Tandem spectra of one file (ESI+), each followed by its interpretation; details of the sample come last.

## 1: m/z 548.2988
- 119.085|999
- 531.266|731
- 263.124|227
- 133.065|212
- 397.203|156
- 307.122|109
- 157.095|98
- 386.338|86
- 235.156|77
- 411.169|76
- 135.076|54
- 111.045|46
Likely formula C33H38O6 ([M+NH4]+, ion C33H42NO6+). Eluted at 8.0 min.
Peak formulas, by exact mass: 397.203 = C24H29O5+ loss of C9H13NO | 235.156 = C11H23O5+ | 133.065 = C9H9O+ | 119.085 = C9H11+ | 111.045 = C6H7O2+

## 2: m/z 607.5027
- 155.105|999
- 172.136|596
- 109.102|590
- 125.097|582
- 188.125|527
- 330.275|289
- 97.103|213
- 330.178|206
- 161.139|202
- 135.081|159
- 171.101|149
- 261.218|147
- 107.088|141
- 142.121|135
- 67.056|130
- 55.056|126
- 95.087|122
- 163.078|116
Small ions: 161.139 C6H17N4O+, 109.102 C8H13+, 97.103 C7H13+. Eluted at 8.0 min.

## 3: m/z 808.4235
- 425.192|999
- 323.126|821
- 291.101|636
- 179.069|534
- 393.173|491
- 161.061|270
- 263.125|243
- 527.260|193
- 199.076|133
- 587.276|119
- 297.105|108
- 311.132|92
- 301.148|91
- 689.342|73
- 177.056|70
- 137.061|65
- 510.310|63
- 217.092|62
Likely formula C45H58O12 ([M+NH4]+, ion C45H62NO12+). Eluted at 8.0 min.
Peak formulas, by exact mass: 527.260 = C30H39O8+ | 510.310 = C27H44NO8+ | 323.126 = C20H19O4+ | 311.132 = C12H23O9+ | 301.148 = C11H25O9+ | 291.101 = C19H15O3+ | 199.076 = C13H11O2+ | 179.069 = C10H11O3+ | 177.056 = C10H9O3+ | 161.061 = C10H9O2+ | 137.061 = C8H9O2+
Possible structures for C45H58O12 [M+NH4]+ (probability): COc1cc(C(Oc2ccc(C=CCOC(=O)CC(C)C)cc2OC)C(COC(=O)CC(C)C)Oc2ccc(C=CCOC(=O)CC(C)C)cc2OC)ccc1O (in silico), p=19% | something else, p=81%

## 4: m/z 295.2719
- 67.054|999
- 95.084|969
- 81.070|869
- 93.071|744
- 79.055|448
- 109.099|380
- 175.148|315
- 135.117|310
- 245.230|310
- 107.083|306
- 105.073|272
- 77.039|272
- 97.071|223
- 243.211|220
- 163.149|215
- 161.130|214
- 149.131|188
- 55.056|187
Tentative composition C18H35N2O+. Another ion of the same compound would help confirm this. Eluted at 8.0 min.
Peak formulas, by exact mass: 163.149 = C12H19+ loss of C6H16N2O | 149.131 = C11H17+ loss of C7H18N2O | 135.117 = C10H15+ loss of C8H20N2O | 95.084 = C7H11+ | 93.071 = C7H9+ | 81.070 = C6H9+ | 79.055 = C6H7+ | 77.039 = C6H5+ | 67.054 = C5H7+ | 55.056 = C4H7+

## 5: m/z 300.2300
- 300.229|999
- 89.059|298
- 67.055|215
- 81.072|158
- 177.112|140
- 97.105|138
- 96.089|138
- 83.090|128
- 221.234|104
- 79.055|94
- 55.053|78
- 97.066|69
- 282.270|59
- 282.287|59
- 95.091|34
Composition C18H31NNaO+; not identified further. Another ion of the same compound would help confirm this. Eluted at 8.0 min.

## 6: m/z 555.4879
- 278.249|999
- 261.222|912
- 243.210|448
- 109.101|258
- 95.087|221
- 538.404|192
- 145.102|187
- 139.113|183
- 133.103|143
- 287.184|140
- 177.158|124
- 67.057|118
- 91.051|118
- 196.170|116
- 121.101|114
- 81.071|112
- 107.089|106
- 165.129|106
Tentative composition C36H63N2O2+. Eluted at 8.0 min.
Peak formulas, by exact mass: 278.249 = C18H32NO+ | 261.222 = C18H29O+ | 243.210 = C18H27+ | 196.170 = C12H22NO+ | 145.102 = C11H13+ | 139.113 = C9H15O+ | 121.101 = C9H13+ | 109.101 = C8H13+ | 95.087 = C7H11+ | 91.051 = C2H7N2O2+ | 81.071 = C6H9+

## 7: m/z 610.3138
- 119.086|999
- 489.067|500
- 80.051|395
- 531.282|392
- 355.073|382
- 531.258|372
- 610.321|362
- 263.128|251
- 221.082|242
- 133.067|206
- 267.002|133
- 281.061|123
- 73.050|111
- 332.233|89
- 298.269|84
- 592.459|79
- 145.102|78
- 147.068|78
Small ions: 145.102 C11H13+, 119.086 C9H11+, 80.051 C5H6N+. Eluted at 8.0 min.

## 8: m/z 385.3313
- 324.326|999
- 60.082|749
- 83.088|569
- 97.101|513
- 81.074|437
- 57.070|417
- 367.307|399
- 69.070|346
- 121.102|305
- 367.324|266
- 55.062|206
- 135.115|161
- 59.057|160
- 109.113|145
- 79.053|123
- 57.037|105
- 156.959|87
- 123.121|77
Small ions: 121.102 C9H13+, 97.101 C7H13+, 69.070 C5H9+, 60.082 C3H10N+, 57.070 C4H9+. Eluted at 8.0 min.

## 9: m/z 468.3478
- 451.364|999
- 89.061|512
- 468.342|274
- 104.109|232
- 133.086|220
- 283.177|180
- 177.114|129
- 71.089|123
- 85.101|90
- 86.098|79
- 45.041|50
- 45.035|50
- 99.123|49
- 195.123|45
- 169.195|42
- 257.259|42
Tentative composition C23H51NO6P+. This scan alone may not settle the call. Some main peaks are unassigned, so the spectrum may be mixed. Eluted at 8.0 min.

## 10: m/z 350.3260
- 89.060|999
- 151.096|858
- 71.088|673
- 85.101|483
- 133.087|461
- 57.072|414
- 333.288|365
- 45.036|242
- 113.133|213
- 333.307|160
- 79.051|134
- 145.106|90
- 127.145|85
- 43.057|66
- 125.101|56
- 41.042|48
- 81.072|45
Tentatively 2-[2-(2-tridecoxyethoxy)ethoxy]ethanol, CCCCCCCCCCCCCOCCOCCOCCO or a related isomer (C19H40O4, [M+NH4]+). Class: Organooxygen compounds. Eluted at 8.1 min.
Peak formulas, by exact mass: 151.096 = C6H15O4+ loss of C13H29N | 113.133 = C8H17+ | 85.101 = C6H13+ | 81.072 = C6H9+ | 57.072 = C4H9+
Possible structures for C19H40O4 [M+NH4]+ (probability): 2-[2-(2-tridecoxyethoxy)ethoxy]ethanol, CCCCCCCCCCCCCOCCOCCOCCO, p=56% | 2-[2-[2-(11-methyldodecoxy)ethoxy]ethoxy]ethanol, CC(C)CCCCCCCCCCOCCOCCOCCO, p=7% | something else, p=37%

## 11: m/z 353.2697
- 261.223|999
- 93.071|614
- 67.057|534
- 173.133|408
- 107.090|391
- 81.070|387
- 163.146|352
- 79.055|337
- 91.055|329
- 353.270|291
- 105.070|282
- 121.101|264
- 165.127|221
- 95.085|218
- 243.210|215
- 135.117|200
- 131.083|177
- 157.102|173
Tentatively the lipid MG 18:3 (C21H36O4, [M+H]+). Eluted at 8.1 min.
Peak formulas, by exact mass: 353.270 = C21H37O4+ (precursor) | 261.223 = C18H29O+ loss of C3H8O3 | 243.210 = C18H27+ loss of C3H10O4 | 173.133 = C13H17+ loss of C8H20O4 | 165.127 = C11H17O+ loss of C10H20O3 | 157.102 = C12H13+ loss of C9H24O4 | 135.117 = C10H15+ | 121.101 = C9H13+ | 105.070 = C8H9+ | 95.085 = C7H11+ | 93.071 = C7H9+ | 91.055 = C7H7+ | 81.070 = C6H9+ | 79.055 = C6H7+

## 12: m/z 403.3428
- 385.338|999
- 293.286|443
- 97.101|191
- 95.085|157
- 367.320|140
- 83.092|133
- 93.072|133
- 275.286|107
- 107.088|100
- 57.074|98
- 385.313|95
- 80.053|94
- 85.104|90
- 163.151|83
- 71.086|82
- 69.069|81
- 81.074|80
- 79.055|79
Tentative composition C23H47O5+. Some main peaks are unassigned, so the spectrum may be mixed. Eluted at 8.1 min.

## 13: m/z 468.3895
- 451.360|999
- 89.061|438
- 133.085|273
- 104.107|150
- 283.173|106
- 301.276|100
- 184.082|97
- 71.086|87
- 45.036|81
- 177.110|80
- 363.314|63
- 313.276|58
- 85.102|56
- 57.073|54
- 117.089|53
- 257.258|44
Tentatively Hexaethylene glycol monododecyl ether, CCCCCCCCCCCCOCCOCCOCCOCCOCCOCCO or a related isomer (C24H50O7, [M+NH4]+). Eluted at 8.1 min.
Peak formulas, by exact mass: 451.360 = C24H51O7+ loss of NH3 | 283.173 = C12H27O7+ loss of C12H27N | 184.082 = C5H14NO6+ | 85.102 = C6H13+ | 71.086 = C5H11+
Possible structures for C24H50O7 [M+NH4]+ (probability): Hexaethylene glycol monododecyl ether, CCCCCCCCCCCCOCCOCCOCCOCCOCCOCCO, p=61% | something else, p=39%

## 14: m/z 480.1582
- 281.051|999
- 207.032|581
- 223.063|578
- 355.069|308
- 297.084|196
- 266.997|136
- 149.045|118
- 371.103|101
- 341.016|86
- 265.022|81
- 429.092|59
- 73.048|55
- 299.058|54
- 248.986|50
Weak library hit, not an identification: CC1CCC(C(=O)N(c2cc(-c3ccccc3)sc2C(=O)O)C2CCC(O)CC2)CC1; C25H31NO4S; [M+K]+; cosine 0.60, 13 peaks. Eluted at 8.1 min.

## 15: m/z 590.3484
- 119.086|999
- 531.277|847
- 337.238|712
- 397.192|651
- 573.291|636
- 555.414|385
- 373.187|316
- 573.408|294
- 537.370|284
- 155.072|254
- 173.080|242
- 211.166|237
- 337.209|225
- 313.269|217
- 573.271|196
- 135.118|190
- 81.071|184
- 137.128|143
Precursor loses C3H9N to 531.277. Small ions: 135.118 C10H15+, 81.071 C6H9+. Eluted at 8.1 min.

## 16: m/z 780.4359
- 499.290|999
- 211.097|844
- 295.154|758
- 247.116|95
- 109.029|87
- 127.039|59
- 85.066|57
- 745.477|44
Tentatively CCC(C)C(=O)OC1C(COC(=O)CC(C)C)OC(COC(=O)CC(C)C)(OC2OC(CO)C(O)C(O)C2OC(=O)CC(C)C)C1OC(=O)CC(C)C or a related isomer (C37H62O16, [M+NH4]+). Class: Saccharolipids. Eluted at 8.1 min.
Peak formulas, by exact mass: 499.290 = C26H43O9+ | 295.154 = C16H23O5+ | 247.116 = C11H19O6+ | 211.097 = C11H15O4+ | 127.039 = C6H7O3+ | 109.029 = C6H5O2+ | 85.066 = C5H9O+
Possible structures for C37H62O16 [M+NH4]+ (probability): CC(C)CC(=O)OCC1OC(COC(=O)CC(C)C)(OC2OC(CO)C(O)C(O)C2OC(=O)CC(C)C)C(OC(=O)CC(C)C)C1OC(=O)CC(C)C, p=7% | CCC(C)C(=O)OC1C(COC(=O)CC(C)C)OC(COC(=O)CC(C)C)(OC2OC(CO)C(O)C(O)C2OC(=O)CC(C)C)C1OC(=O)CC(C)C, p=5% | CCC(C)C(=O)OCC1(OC2OC(CO)C(O)C(O)C2OC(=O)CC(C)C)OC(COC(=O)CC(C)C)C(OC(=O)CC(C)C)C1OC(=O)CC(C)C, p=4% | something else, p=84%

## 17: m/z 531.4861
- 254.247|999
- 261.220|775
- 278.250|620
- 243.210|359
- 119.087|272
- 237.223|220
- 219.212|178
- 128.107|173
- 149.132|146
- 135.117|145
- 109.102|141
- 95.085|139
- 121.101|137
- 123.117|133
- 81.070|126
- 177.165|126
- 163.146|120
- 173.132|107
Tentative formulas, best first: C34H63N2O2+, score 0.23. Small ions: 109.102 C8H13+. Eluted at 8.1 min.

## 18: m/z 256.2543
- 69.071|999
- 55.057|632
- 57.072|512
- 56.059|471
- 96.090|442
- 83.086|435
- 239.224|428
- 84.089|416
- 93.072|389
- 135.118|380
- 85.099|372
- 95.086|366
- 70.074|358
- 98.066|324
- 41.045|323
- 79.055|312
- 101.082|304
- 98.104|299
Tentative composition C16H32NO+. What was isolated is the M+2 isotope of that ion. Eluted at 8.1 min.

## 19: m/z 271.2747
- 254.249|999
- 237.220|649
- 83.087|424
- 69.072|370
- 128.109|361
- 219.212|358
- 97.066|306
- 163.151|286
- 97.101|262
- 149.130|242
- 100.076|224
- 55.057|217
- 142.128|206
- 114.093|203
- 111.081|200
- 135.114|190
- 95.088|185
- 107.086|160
Composition C16H35N2O+; not identified further. Another ion of the same compound would help confirm this. Some main peaks are unassigned, so the spectrum may be mixed. Eluted at 8.1 min.

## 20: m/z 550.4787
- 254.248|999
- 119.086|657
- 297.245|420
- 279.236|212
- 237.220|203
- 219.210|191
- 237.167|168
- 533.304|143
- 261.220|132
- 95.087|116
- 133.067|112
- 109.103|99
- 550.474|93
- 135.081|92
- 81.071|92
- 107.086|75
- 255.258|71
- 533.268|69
Tentative composition C34H64NO4+. Eluted at 8.1 min.
Peak formulas, by exact mass: 261.220 = C18H29O+ | 254.248 = C16H32NO+ | 237.220 = C16H29O+ | 219.210 = C16H27+ | 135.081 = C9H11O+ | 119.086 = C9H11+ | 109.103 = C8H13+ | 107.086 = C8H11+ | 95.087 = C7H11+ | 81.071 = C6H9+

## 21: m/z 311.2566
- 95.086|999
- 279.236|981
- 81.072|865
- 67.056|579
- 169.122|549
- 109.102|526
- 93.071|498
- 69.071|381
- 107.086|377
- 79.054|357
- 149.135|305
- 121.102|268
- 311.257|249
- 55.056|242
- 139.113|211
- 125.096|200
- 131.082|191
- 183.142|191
Likely the lipid FA 18:2;O methyl ester (C19H34O3, [M+H]+). Eluted at 8.2 min.
Peak formulas, by exact mass: 311.257 = C19H35O3+ (precursor) | 169.122 = C10H17O2+ loss of C9H18O | 139.113 = C9H15O+ loss of C10H20O2 | 125.096 = C8H13O+ loss of C11H22O2 | 121.102 = C9H13+ loss of C10H22O3 | 109.102 = C8H13+ | 107.086 = C8H11+ | 95.086 = C7H11+ | 93.071 = C7H9+ | 79.054 = C6H7+ | 69.071 = C5H9+

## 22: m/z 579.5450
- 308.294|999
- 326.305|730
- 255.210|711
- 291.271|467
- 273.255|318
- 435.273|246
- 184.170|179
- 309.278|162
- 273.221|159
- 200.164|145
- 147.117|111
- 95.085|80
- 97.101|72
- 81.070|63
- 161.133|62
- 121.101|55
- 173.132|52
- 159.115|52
Tentative formulas, best first: C36H71N2O3+, score 0.29. Small ions: 161.133 C12H17+, 121.101 C9H13+, 97.101 C7H13+, 81.070 C6H9+. Eluted at 8.2 min.

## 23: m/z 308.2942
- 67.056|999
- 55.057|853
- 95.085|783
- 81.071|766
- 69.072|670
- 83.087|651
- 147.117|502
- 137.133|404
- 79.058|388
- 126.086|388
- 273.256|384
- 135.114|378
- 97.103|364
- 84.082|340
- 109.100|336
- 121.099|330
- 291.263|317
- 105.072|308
Composition C20H38NO+; not identified further. Some main peaks are unassigned, so the spectrum may be mixed. Eluted at 8.2 min.

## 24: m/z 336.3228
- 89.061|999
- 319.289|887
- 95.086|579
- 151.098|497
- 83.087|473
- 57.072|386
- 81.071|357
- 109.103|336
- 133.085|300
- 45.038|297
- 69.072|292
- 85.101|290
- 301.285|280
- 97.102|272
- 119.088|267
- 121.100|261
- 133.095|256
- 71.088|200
Tentative composition C22H42NO+. This scan alone may not settle the call. Eluted at 8.2 min.

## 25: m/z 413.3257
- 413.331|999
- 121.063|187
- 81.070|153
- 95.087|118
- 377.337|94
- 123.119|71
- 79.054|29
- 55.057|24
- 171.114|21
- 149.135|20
Tentative composition C24H45O5+. This scan alone may not settle the call. Eluted at 8.2 min.

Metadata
Source given for the study: unidentified soil organisms
Instrument: TripleTOF 5600
Study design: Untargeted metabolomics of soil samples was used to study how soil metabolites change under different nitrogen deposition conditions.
Sample: material: soil; method: positive mode, TripleTOF 5600
Study: Nitrogen deposition soil samples
Repository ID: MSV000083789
